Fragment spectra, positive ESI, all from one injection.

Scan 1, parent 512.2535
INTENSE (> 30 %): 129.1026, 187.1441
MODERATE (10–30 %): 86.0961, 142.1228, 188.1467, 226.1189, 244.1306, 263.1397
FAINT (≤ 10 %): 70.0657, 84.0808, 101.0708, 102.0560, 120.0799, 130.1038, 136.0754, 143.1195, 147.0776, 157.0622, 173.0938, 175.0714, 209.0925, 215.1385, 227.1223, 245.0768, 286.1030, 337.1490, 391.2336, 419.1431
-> By mass alone: 142.1228 C8H16NO+, 129.1026 C6H13N2O+, 86.0961 C5H12N+. It comes off at 3.4 min.

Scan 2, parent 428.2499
INTENSE (> 30 %): 116.0707 [C5H10NO2+], 120.0799 [C8H10N+], 129.1024 [C6H13N2O+], 157.0978 [C7H13N2O2+], 171.1113, 213.1231 [C10H17N2O3+], 214.1206
MODERATE (10–30 %): 70.0659 [C4H8N+], 72.0809 [C4H10N+], 84.0819, 86.0966 [C5H12N+], 102.0578, 110.0693, 130.0872 [C6H12NO2+], 136.0744 [C6H8N4+•], 143.1189, 155.0822 [C7H11N2O2+], 158.0933 [C6H12N3O2+], 169.0973 [C8H13N2O2+], 171.0796 [C12H11O+], 183.1485 [C10H19N2O+], 215.1402, 242.1455 [C6H20N5O5+ (loss of C13H14O)], 267.1827
FAINT (≤ 10 %): 143.0821 [C6H11N2O2+], 197.1261, 226.1196 [C10H16N3O3+], 285.1939
-> Best ion formula, uncertain: C19H34N5O6+. It comes off at 3.3 min.

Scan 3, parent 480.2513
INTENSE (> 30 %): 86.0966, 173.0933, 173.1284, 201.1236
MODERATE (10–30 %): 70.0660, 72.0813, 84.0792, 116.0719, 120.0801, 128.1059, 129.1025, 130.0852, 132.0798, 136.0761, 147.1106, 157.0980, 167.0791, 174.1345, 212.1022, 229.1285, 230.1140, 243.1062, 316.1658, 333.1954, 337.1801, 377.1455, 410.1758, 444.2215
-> By mass alone: 173.1284 C8H17N2O2+, 136.0761 C8H10NO+, 129.1025 C6H13N2O+, 86.0966 C5H12N+, 72.0813 C4H10N+. It comes off at 3.4 min.

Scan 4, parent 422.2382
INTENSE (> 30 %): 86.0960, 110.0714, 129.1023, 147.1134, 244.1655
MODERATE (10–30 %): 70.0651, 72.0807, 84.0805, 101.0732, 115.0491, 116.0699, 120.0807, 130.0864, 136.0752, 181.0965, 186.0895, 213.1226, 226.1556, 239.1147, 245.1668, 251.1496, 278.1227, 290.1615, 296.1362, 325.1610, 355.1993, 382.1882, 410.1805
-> By mass alone: 147.1134 C6H15N2O2+, 130.0864 C6H12NO2+, 129.1023 C6H13N2O+, 120.0807 C8H10N+, 110.0714 C5H8N3+, 86.0960 C5H12N+, 84.0805 C5H10N+, 72.0807 C4H10N+, 70.0651 C4H8N+. It comes off at 3.3 min.

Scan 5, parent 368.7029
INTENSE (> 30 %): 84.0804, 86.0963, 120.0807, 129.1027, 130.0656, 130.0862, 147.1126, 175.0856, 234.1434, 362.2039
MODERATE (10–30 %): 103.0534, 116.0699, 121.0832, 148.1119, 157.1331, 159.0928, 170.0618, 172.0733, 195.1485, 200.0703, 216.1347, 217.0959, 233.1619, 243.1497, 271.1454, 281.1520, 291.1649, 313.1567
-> By mass alone: 148.1119 C10H14N+, 147.1126 C6H15N2O2+, 130.0862 C6H12NO2+, 130.0656 C9H8N+, 129.1027 C6H13N2O+, 120.0807 C8H10N+, 86.0963 C5H12N+, 84.0804 C5H10N+. It comes off at 3.3 min.

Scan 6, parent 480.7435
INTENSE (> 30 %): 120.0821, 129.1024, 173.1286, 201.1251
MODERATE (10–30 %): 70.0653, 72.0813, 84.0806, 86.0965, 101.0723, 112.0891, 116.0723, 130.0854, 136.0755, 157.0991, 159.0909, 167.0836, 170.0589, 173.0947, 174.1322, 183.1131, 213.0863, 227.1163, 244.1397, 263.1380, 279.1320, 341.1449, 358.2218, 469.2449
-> By mass alone: 173.1286 C8H17N2O2+, 136.0755 C8H10NO+, 129.1024 C6H13N2O+, 86.0965 C5H12N+, 84.0806 C5H10N+, 72.0813 C4H10N+, 70.0653 C4H8N+. It comes off at 3.4 min.

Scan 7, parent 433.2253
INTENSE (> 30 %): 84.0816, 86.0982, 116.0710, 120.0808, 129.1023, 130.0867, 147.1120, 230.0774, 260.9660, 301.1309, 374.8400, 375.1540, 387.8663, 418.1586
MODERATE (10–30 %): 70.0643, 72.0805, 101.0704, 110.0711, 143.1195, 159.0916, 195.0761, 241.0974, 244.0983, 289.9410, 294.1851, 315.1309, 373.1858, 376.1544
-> By mass alone: 159.0916 C10H11N2+, 130.0867 C6H12NO2+, 129.1023 C6H13N2O+, 120.0808 C8H10N+, 116.0710 C5H10NO2+, 110.0711 C5H8N3+, 101.0704 C4H9N2O+, 72.0805 C4H10N+. It comes off at 3.3 min.

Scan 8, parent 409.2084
INTENSE (> 30 %): 86.0964 [C5H12N+], 141.1022 [C7H13N2O+], 155.1179 [C8H15N2O+], 183.1125 [C9H15N2O2+], 200.1392 [C9H18N3O2+]
MODERATE (10–30 %): 136.0757 [C8H10NO+], 138.0910 [C8H12NO+], 165.0549 [C9H9O3+], 166.0860 [C9H12NO2+], 182.0814 [C9H12NO3+], 201.1429
FAINT (≤ 10 %): 87.0558, 98.0240 [C4H4NO2+], 110.0238 [C5H4NO2+], 113.1069 [C6H13N2+], 120.0807 [C8H10N+], 123.0446 [C7H7O2+], 142.1046, 146.0592, 156.1208, 169.0986, 184.1147, 211.1086, 220.0616, 228.1340 [C10H18N3O3+ (loss of C9H11NO3)], 295.1655 [C15H23N2O4+ (loss of C4H6N2O2)], 333.1444 [C17H21N2O5+ (loss of C2H8N2O)], 375.1568
-> Tentatively Asn-Leu-Tyr, CC(C)CC(NC(=O)C(N)CC(N)=O)C(=O)NC(Cc1ccc(O)cc1)C(=O)O or a related isomer (C19H28N4O6, [M+H]+). Class: Polypeptides. It comes off at 3.3 min.
Possible structures for C19H28N4O6 [M+H]+ (probability): Asn-Leu-Tyr, CC(C)CC(NC(=O)C(N)CC(N)=O)C(=O)NC(Cc1ccc(O)cc1)C(=O)O (0.42); Asn-Ile-Tyr, CCC(C)C(NC(=O)C(N)CC(N)=O)C(=O)NC(Cc1ccc(O)cc1)C(=O)O (0.10); something else (0.48)

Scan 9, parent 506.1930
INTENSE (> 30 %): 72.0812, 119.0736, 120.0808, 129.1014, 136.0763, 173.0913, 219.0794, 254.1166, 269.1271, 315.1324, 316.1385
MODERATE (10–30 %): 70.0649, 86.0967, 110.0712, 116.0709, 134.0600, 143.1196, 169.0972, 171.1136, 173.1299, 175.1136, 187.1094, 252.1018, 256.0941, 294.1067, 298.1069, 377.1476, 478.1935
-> Probably not a sample metabolite as such: calcium adduct ion, CaC15H38N4O10S+. It comes off at 3.4 min.

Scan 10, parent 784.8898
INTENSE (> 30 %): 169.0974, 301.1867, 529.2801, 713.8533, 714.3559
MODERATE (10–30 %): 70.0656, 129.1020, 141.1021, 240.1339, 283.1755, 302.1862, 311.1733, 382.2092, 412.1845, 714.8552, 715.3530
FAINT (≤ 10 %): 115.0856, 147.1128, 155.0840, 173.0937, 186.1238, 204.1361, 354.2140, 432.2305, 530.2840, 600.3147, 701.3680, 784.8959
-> By mass alone: 169.0974 C8H13N2O2+, 147.1128 C6H15N2O2+, 141.1021 C7H13N2O+, 129.1020 C6H13N2O+, 70.0656 C4H8N+. It comes off at 3.3 min.

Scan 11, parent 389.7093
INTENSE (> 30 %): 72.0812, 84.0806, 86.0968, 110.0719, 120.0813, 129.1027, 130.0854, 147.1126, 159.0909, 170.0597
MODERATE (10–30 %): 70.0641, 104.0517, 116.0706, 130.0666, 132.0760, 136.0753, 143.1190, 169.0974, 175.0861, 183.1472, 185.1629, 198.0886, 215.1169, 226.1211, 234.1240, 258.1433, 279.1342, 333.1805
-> By mass alone: 169.0974 C8H13N2O2+, 147.1126 C6H15N2O2+, 129.1027 C6H13N2O+, 120.0813 C8H10N+, 116.0706 C5H10NO2+, 86.0968 C5H12N+, 84.0806 C5H10N+, 72.0812 C4H10N+. It comes off at 3.3 min.

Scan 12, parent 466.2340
INTENSE (> 30 %): 321.0763 [C19H13O5+ (loss of C7H19N3)], 378.1349 [C22H20NO5+ (loss of C4H12N2)], 379.1366, 466.2311 [C26H32N3O5+ precursor]
MODERATE (10–30 %): 70.0650 [C4H8N+], 72.0816 [C4H10N+], 84.0453 [C4H6NO+], 86.0964 [C5H12N+], 110.0706 [C5H8N3+], 116.0740, 120.0801 [C8H10N+], 129.1024 [C6H13N2O+], 136.0753 [C8H10NO+], 148.1119 [C10H14N+], 165.1388 [C10H17N2+], 173.0960 [C12H13O+], 187.1419, 195.0748, 195.1502 [C11H19N2O+], 209.1264, 261.1920, 265.0868 [C17H13O3+], 278.2237, 289.0502, 293.0822, 322.0785, 322.2149, 449.2084 [C26H29N2O5+ (loss of NH3)]
-> Best ion formula, uncertain: C26H32N3O5+. A better scan would help confirm this. It comes off at 3.4 min.
Possible structures for C26H31N3O5 [M+H]+ (probability): COc1cc2ccc1Oc1cc(ccc1O)C=CC(=O)NCCCCNCCCNC(=O)C=C2 (0.11); COc1cc2ccc1C=CC(=O)NCCCCNCCCNC(=O)C=Cc1ccc(O)c(c1)O2 (0.10); something else (0.79)

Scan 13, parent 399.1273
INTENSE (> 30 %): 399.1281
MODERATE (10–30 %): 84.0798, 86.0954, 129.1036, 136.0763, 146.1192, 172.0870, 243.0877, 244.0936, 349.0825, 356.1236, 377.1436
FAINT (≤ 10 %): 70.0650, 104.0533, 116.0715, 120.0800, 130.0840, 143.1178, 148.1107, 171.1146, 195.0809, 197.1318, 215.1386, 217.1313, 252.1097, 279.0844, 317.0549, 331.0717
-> Tentatively Riboflavin, Cc1cc2nc3c(=O)[nH]c(=O)nc-3n(CC(O)C(O)C(O)CO)c2cc1C (C17H20N4O6, [M+Na]+). It comes off at 3.4 min.

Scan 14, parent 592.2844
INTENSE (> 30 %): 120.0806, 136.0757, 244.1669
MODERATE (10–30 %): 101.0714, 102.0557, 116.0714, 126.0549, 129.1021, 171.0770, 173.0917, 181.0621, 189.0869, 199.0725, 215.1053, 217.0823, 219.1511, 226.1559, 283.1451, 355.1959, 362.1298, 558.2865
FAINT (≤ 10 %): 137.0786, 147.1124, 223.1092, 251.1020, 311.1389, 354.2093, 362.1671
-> By mass alone: 173.0917 C7H13N2O3+, 171.0770 C7H11N2O3+, 147.1124 C6H15N2O2+, 136.0757 C8H10NO+, 129.1021 C6H13N2O+, 126.0549 C6H8NO2+, 120.0806 C8H10N+, 101.0714 C4H9N2O+. It comes off at 3.5 min.

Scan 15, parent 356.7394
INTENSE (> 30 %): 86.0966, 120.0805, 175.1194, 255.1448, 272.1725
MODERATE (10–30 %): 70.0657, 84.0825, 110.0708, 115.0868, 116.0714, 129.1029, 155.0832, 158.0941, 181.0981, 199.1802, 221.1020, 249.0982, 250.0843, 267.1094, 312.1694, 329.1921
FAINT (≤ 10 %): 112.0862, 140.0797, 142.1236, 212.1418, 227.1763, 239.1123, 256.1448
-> By mass alone: 129.1029 C6H13N2O+, 120.0805 C8H10N+, 115.0868 C5H11N2O+, 110.0708 C5H8N3+, 86.0966 C5H12N+, 70.0657 C4H8N+. It comes off at 3.5 min.

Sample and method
Organism or sample type: Acinonyx jubatus
Instrument: maXis
Study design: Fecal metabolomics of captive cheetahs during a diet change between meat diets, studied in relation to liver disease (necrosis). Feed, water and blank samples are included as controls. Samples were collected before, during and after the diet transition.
Health: unhealthy
Treatment: original diet (Special Beef)
Method: C18 positive ESI maXis
Material: feces
Data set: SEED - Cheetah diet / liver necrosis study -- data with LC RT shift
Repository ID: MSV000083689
